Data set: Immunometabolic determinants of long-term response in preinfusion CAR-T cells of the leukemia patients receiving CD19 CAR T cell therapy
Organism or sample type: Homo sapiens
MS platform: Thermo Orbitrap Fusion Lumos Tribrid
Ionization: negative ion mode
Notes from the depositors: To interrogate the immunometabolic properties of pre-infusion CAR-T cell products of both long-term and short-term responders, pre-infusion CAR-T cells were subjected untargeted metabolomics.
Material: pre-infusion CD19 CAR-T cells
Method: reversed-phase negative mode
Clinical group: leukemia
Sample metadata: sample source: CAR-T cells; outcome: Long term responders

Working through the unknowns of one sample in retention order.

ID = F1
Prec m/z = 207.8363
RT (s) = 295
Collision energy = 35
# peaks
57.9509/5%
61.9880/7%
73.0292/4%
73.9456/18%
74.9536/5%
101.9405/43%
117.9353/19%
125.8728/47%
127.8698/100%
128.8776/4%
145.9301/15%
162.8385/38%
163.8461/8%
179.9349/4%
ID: Likely inorganic or metal-containing ion. The spectrum may be mixed.

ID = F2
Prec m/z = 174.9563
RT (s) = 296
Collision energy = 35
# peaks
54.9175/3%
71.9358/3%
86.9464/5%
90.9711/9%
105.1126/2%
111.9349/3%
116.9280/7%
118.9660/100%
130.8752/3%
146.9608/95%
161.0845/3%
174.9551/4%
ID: Likely calcium adduct ion: CaC3H3O6-.

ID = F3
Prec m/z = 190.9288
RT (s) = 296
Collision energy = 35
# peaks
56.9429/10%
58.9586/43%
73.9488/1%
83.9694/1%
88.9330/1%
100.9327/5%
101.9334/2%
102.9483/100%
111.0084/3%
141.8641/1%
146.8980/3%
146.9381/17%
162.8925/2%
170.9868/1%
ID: Likely inorganic or metal-containing ion.

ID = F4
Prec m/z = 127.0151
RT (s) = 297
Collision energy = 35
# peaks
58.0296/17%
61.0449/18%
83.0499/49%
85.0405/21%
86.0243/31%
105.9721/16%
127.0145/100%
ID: Best ion formula, uncertain: C4H3N2O3-. The spectrum may be mixed.

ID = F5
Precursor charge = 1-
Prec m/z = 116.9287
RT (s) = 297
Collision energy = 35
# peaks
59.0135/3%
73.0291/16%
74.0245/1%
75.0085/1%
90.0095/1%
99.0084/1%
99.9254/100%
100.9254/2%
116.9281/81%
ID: Likely inorganic or metal-containing ion. A better scan would help confirm this.

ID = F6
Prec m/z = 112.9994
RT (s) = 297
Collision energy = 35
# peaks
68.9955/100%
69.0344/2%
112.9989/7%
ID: Ion formula C3HN2O3-; adduct and structure open. Much of the strong signal is not assigned to this ion. The spectrum may be mixed.

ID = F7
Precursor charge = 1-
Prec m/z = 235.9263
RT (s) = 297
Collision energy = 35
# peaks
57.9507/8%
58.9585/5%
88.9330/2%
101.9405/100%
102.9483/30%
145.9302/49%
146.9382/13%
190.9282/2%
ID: Likely inorganic or metal-containing ion.

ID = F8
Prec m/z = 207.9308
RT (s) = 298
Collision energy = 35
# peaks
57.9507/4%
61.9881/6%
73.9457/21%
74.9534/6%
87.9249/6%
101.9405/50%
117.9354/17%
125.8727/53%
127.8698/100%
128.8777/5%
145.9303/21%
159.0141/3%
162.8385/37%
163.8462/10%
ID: Likely inorganic or metal-containing ion. The spectrum may be mixed.
